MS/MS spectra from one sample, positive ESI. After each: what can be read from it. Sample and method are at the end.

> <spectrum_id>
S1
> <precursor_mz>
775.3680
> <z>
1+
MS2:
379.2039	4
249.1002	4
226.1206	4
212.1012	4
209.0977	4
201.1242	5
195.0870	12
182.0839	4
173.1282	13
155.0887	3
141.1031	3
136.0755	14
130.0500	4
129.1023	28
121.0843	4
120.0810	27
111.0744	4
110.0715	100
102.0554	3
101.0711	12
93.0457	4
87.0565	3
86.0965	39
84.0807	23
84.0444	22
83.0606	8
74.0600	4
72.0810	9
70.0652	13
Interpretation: Small ions: 173.1282 C8H17N2O2+, 136.0755 C8H10NO+, 129.1023 C6H13N2O+, 120.0810 C8H10N+, 110.0715 C5H8N3+, 101.0711 C4H9N2O+, 86.0965 C5H12N+, 84.0807 C5H10N+, 84.0444 C4H6NO+, 83.0606 C4H7N2+, 72.0810 C4H10N+, 70.0652 C4H8N+. Retention 7.6 min. Energy setting: 32.

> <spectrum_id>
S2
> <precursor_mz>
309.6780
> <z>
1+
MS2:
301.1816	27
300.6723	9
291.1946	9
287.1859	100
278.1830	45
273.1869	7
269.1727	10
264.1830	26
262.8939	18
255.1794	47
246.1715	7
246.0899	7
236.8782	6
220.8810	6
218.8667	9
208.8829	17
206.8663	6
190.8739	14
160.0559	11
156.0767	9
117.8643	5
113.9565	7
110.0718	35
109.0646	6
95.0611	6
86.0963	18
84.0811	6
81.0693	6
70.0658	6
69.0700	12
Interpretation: Small ions: 109.0646 C7H9O+, 86.0963 C5H12N+, 84.0811 C5H10N+, 69.0700 C5H9+. The spectrum may be mixed. Retention 7.6 min. Energy setting: 32.

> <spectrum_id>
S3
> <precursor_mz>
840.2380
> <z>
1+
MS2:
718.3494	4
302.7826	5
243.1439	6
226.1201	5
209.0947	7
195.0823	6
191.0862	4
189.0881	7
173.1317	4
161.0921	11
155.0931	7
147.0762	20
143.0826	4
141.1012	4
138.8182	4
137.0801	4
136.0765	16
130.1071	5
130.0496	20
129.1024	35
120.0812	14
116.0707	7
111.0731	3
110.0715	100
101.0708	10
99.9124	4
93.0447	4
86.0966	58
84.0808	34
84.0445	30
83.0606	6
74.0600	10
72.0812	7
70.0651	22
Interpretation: Small ions: 161.0921 C6H13N2O3+, 155.0931 C6H11N4O+, 147.0762 C5H11N2O3+, 130.0496 C5H8NO3+, 129.1024 C6H13N2O+, 120.0812 C8H10N+, 116.0707 C5H10NO2+, 110.0715 C5H8N3+, 101.0708 C4H9N2O+, 86.0966 C5H12N+, 84.0808 C5H10N+, 84.0445 C4H6NO+, 83.0606 C4H7N2+, 74.0600 C3H8NO+, 72.0812 C4H10N+, 70.0651 C4H8N+. The spectrum may be mixed. Retention 7.6 min. Energy setting: 32.

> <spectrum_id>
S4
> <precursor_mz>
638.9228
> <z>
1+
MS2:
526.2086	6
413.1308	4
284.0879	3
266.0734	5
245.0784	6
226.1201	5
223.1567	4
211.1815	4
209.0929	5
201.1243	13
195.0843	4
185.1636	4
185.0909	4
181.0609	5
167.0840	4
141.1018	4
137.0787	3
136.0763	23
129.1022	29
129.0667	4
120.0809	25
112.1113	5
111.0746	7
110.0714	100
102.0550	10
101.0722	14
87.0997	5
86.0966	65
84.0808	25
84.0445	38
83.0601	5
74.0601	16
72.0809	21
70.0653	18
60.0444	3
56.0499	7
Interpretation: Small ions: 136.0763 C8H10NO+, 129.1022 C6H13N2O+, 120.0809 C8H10N+, 110.0714 C5H8N3+, 102.0550 C4H8NO2+, 86.0966 C5H12N+, 84.0808 C5H10N+, 84.0445 C4H6NO+, 83.0601 C4H7N2+, 74.0601 C3H8NO+, 72.0809 C4H10N+, 70.0653 C4H8N+, 56.0499 C3H6N+. The spectrum may be mixed. Retention 7.6 min. Energy setting: 32.

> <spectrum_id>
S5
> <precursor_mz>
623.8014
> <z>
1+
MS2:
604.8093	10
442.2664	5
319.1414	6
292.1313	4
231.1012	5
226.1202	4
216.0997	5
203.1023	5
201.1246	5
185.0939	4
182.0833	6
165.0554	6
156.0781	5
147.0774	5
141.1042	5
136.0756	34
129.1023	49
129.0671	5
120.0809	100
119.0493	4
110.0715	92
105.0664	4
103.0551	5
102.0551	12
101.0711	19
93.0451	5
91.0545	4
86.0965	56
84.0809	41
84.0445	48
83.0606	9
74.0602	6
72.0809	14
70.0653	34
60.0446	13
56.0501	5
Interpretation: Small ions: 136.0756 C8H10NO+, 129.1023 C6H13N2O+, 120.0809 C8H10N+, 110.0715 C5H8N3+, 102.0551 C4H8NO2+, 101.0711 C4H9N2O+, 93.0451 C5H5N2+, 86.0965 C5H12N+, 84.0809 C5H10N+, 84.0445 C4H6NO+, 83.0606 C4H7N2+, 74.0602 C3H8NO+, 72.0809 C4H10N+, 70.0653 C4H8N+, 60.0446 C2H6NO+. The spectrum may be mixed. Retention 7.6 min. Energy setting: 32.

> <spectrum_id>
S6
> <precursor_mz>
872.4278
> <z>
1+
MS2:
872.4248	13 = C34H72N3O18P2+ (precursor)
302.8462	9
302.7724	18
155.0940	12
147.0769	13 = C5H11N2O3+
136.0762	13 = C8H10NO+
130.0502	15 = C5H8NO3+
129.1029	29 = C6H13N2O+
120.0805	10 = C8H10N+
110.0715	100 = C5H8N3+
101.0711	12 = C4H9N2O+
86.0965	33 = C5H12N+
84.0809	27 = C5H10N+
84.0449	15 = C4H6NO+
74.0607	9 = C3H8NO+
72.0809	14 = C4H10N+
70.0653	14 = C4H8N+
Interpretation: A weak lead: LPC 9:1;O2, C17H34NO9P, [2M+NH4]+. Another ion of the same compound would help confirm this. Confidence 0.51. Retention 7.6 min. Energy setting: 32.

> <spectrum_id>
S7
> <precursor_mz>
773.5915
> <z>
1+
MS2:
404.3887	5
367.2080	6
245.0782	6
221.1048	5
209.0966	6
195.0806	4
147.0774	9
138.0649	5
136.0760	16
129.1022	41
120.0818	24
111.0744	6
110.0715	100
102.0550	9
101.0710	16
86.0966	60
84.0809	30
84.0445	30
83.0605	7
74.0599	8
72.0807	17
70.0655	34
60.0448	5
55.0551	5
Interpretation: Small ions: 136.0760 C8H10NO+, 129.1022 C6H13N2O+, 110.0715 C5H8N3+, 102.0550 C4H8NO2+, 101.0710 C4H9N2O+, 86.0966 C5H12N+, 84.0809 C5H10N+, 84.0445 C4H6NO+, 83.0605 C4H7N2+, 74.0599 C3H8NO+, 72.0807 C4H10N+, 70.0655 C4H8N+, 60.0448 C2H6NO+. Retention 7.6 min. Energy setting: 32.

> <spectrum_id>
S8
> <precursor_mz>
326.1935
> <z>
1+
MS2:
326.1890	9
267.1203	100 = C12H20NaO5+
132.9463	6
98.9840	7
Interpretation: A weak lead: CAR 8:0;O, C15H29NO5, [M+Na]+. Confidence 0.52. Retention 7.6 min. Energy setting: 32.

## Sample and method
Mass spectrometer: Thermo Q Exactive HF-X Orbitrap
Preparation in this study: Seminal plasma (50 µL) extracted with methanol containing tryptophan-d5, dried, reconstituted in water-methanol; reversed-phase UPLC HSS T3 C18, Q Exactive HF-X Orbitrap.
Run type: pooled QC
Run details: material: Seminal plasma; chromatography: Reversed phase; Acquity UPLC HSS T3 C18 (100 x 2.1mm, 1.8um)
Project: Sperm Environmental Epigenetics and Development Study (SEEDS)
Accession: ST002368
